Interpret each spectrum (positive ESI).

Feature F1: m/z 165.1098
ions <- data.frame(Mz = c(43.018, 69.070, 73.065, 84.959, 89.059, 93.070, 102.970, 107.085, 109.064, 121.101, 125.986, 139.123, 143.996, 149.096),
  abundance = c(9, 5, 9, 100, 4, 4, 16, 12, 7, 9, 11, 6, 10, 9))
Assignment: No confident match or formula. RT 17.3 min.

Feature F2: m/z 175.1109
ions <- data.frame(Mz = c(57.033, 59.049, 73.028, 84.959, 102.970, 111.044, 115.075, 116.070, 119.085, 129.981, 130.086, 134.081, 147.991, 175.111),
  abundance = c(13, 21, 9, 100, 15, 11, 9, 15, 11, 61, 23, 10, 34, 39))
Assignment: Composition C12H15O+; not identified further. This ion alone may not settle the call. Much of the strong signal is not assigned to this ion. RT 17.3 min.

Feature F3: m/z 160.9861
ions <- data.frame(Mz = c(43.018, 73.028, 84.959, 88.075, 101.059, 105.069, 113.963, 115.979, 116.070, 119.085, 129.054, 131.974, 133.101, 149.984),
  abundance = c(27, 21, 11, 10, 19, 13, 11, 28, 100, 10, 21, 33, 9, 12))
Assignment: Unknown. RT 17.3 min.

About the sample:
Organism or sample type: Archangium primigenium
MS platform: Orbitrap Fusion
Method: Orbitrap Fusion
Data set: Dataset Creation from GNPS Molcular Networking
